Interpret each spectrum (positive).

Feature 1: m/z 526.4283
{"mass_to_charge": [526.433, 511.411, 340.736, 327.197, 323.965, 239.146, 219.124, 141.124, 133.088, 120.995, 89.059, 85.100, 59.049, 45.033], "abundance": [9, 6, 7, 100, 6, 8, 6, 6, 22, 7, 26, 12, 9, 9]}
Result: Composition C27H60NO8+; not identified further. A better scan would help confirm this. Much of the strong signal is not assigned to this ion. RT 1374 s.

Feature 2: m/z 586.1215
{"mass_to_charge": [420.094, 365.066, 340.071, 255.072, 252.056, 248.066, 155.024, 153.019, 139.038, 135.043, 127.039, 124.050, 123.044, 107.011], "abundance": [9, 10, 17, 9, 10, 9, 13, 100, 14, 11, 13, 10, 24, 9], "ion": ["", "C17H17O7S+", "", "C8H15O9+", "", "", "", "C7H5O4+", "C7H7O3+", "C8H7O2+", "C6H7O3+", "", "C7H7O2+", ""]}
Result: Tentative composition C24H28NO14S+. A better scan would help confirm this. RT 391 s.

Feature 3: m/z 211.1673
{"mass_to_charge": [187.115, 151.148, 151.113, 135.117, 110.106, 110.070, 109.101, 108.056, 103.053, 81.069, 79.054, 71.051, 69.070, 55.055], "abundance": [13, 17, 13, 48, 13, 15, 100, 14, 13, 19, 16, 16, 18, 35], "ion": ["", "C11H19+ (loss of C2H4O2)", "", "C10H15+ (loss of C3H8O2)", "", "", "C8H13+", "C7H8O+•", "C8H7+", "C6H9+", "C6H7+", "", "C5H9+", "C4H7+"]}
Result: Tentative composition C13H23O2+. RT 480 s.

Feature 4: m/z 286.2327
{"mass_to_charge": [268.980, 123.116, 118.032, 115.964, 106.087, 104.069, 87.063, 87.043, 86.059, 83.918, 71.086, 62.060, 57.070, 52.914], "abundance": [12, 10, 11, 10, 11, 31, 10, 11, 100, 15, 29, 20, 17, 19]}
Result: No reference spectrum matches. No confident formula. Small ions: 86.059 C4H8NO+, 71.086 C5H11+, 62.060 C2H8NO+, 57.070 C4H9+. RT 1185 s.

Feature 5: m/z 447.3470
{"mass_to_charge": [430.338, 429.331, 273.184, 203.147, 189.129, 177.112, 151.075, 149.132, 138.138, 126.841, 109.099, 97.067, 95.085, 55.055], "abundance": [9, 9, 11, 9, 10, 12, 100, 11, 9, 13, 17, 9, 9, 9], "ion": ["", "", "C18H25O2+", "", "", "", "C9H11O2+", "C11H17+", "", "", "", "", "C7H11+", "C4H7+"]}
Result: Tentative composition C28H47O4+. RT 1301 s.

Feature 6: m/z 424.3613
{"mass_to_charge": [422.380, 370.857, 281.792, 240.157, 239.148, 189.161, 177.106, 133.086, 117.957, 113.960, 102.076, 89.061, 45.033], "abundance": [5, 6, 8, 14, 100, 6, 8, 15, 7, 6, 8, 14, 27], "ion": ["", "", "", "", "C10H23O6+", "", "", "", "", "", "", "", "C2H5O+"]}
Result: Tentatively Laureth-5, CCCCCCCCCCCCOCCOCCOCCOCCOCCO or a related isomer (C22H46O6, [M+NH4]+). A better scan would help confirm this. RT 1291 s.
Possible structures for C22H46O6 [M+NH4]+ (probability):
Laureth-5, CCCCCCCCCCCCOCCOCCOCCOCCOCCO 38%
none of these 62%

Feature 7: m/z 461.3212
{"mass_to_charge": [215.106, 175.153, 168.073, 167.069, 165.054, 149.062, 147.118, 137.060, 109.100, 95.086, 93.068, 77.054, 69.068, 67.055], "abundance": [13, 11, 10, 100, 21, 12, 11, 12, 20, 11, 12, 10, 17, 10], "ion": ["C14H15O2+", "", "", "C9H11O3+", "C9H9O3+", "", "", "C8H9O2+", "C8H13+", "C7H11+", "", "", "", "C5H7+"]}
Result: Tentative composition C28H45O5+. A better scan would help confirm this. RT 1224 s.

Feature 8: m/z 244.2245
{"mass_to_charge": [244.228, 227.219, 227.201, 226.928, 226.216, 202.106, 95.086, 85.101, 71.086, 62.061, 58.073, 57.070, 55.055, 45.051], "abundance": [6, 6, 5, 5, 5, 6, 11, 16, 21, 100, 6, 70, 9, 6], "ion": ["C14H30NO2+ (precursor)", "", "C14H27O2+ (loss of NH3)", "", "C14H28NO+ (loss of H2O)", "", "C7H11+", "C6H13+", "C5H11+", "C2H8NO+", "", "C4H9+", "C4H7+", ""]}
Result: [M+H]+ of C14H29NO2; probably N-lauroylethanolamine, CCCCCCCCCCCC(=O)NCCO or a near isomer. Class: Organonitrogen compounds. RT 990 s.
Possible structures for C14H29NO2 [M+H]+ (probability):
N-lauroylethanolamine, CCCCCCCCCCCC(=O)NCCO 89%
none of these 11%

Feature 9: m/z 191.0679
{"mass_to_charge": [191.071, 176.045, 173.060, 161.060, 147.044, 145.065, 144.058, 135.079, 121.065, 115.054, 102.046, 91.055, 79.053, 77.039], "abundance": [98, 33, 16, 19, 37, 24, 28, 27, 63, 100, 35, 40, 18, 20], "ion": ["C11H11O3+ (precursor)", "C10H8O3+•", "C11H9O2+ (loss of H2O)", "C10H9O2+ (loss of CH2O)", "C9H7O2+ (loss of C2H4O)", "C10H9O+ (loss of CH2O2)", "", "C9H11O+ (loss of C2O2)", "C8H9O+ (loss of C3H2O2)", "C9H7+ (loss of C2H4O3)", "C8H6+•", "C7H7+", "C6H7+", "C6H5+"]}
Result: Tentative composition C11H11O3+. A better scan would help confirm this. RT 429 s.

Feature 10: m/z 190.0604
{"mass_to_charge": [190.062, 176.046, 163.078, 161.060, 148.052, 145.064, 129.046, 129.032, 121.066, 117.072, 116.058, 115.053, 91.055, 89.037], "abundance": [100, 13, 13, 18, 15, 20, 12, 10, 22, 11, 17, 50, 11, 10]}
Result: Tentative composition C9H8N3O2+. A better scan would help confirm this. RT 428 s.

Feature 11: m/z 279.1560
{"mass_to_charge": [245.230, 167.032, 150.028, 149.051, 149.023, 133.101, 122.041, 121.100, 121.029, 117.918, 105.043, 96.052, 57.070, 57.039], "abundance": [4, 5, 20, 4, 100, 4, 4, 4, 16, 4, 5, 4, 53, 4], "ion": ["", "", "", "", "C8H5O3+", "C10H13+", "", "", "C7H5O2+", "", "", "", "C4H9+", ""]}
Result: Tentative composition C16H23O4+. Class: Benzene and substituted derivatives. RT 1210 s.
Possible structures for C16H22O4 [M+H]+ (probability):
O=C1CCC2(CC1)OOC1(O2)C2CC3CC(C2)CC1C3 15%
Dibutyl phthalate, CCCCOC(=O)c1ccccc1C(=O)OCCCC 9%
Diisobutyl phthalate, CC(C)COC(=O)c1ccccc1C(=O)OCC(C)C 5%
none of these 71%

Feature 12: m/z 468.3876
{"mass_to_charge": [451.367, 450.541, 397.346, 306.135, 283.176, 239.150, 183.047, 134.090, 133.086, 105.068, 89.060, 85.106, 71.085, 45.034], "abundance": [9, 8, 8, 10, 100, 16, 10, 14, 27, 8, 16, 8, 16, 19], "ion": ["", "", "", "", "C12H27O7+", "", "", "", "", "", "", "", "C5H11+", "C2H5O+"]}
Result: C24H54NO7+; most likely C24H50O7 as [M+NH4]+. No structure assigned. Class: Organooxygen compounds. RT 1289 s.
Possible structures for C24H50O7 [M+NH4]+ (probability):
Hexaethylene glycol monododecyl ether, CCCCCCCCCCCCOCCOCCOCCOCCOCCOCCO 39%
CC(C)CC(C)CC(CC(C)C)OCCOCCOCCOCCOCCOCCO 4%
none of these 57%

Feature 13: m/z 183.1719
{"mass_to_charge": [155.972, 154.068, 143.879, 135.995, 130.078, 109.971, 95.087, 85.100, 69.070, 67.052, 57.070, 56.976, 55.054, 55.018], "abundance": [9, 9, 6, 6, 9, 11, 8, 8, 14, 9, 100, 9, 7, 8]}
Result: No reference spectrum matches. No confident formula. Small ions: 85.100 C6H13+. RT 1213 s.

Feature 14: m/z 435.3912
{"mass_to_charge": [357.358, 294.964, 248.120, 239.150, 218.984, 171.150, 154.123, 145.102, 135.115, 126.127, 119.085, 109.101, 89.059, 56.048], "abundance": [9, 9, 8, 19, 9, 69, 100, 9, 9, 16, 9, 15, 9, 10], "ion": ["", "", "", "", "", "C9H19N2O+", "C9H16NO+", "C11H13+", "", "C8H16N+", "C9H11+", "C8H13+", "", "C3H6N+"]}
Result: Tentative composition C27H51N2O2+. A better scan would help confirm this. RT 1373 s.

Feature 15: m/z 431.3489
{"mass_to_charge": [431.354, 412.328, 205.127, 191.108, 190.978, 190.063, 177.091, 175.067, 162.068, 152.074, 151.075, 121.065, 119.046, 105.068], "abundance": [16, 6, 5, 28, 8, 5, 7, 5, 6, 5, 100, 7, 5, 6], "ion": ["C28H47O3+ (precursor)", "", "", "", "", "", "C11H13O2+", "", "", "", "C9H11O2+", "C8H9O+", "", ""]}
Result: Tentative composition C28H47O3+. RT 1267 s.

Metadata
Sample origin: Nepenthes x ventrata
Instrument: Bruker Daltonics maXis series
Time: 72 h
Method: diluted 1:10 injection, positive mode
Treatment: fed Drosophila melanogaster
Extract: polar (methanol buffer)
Material: leaf blade
Dataset: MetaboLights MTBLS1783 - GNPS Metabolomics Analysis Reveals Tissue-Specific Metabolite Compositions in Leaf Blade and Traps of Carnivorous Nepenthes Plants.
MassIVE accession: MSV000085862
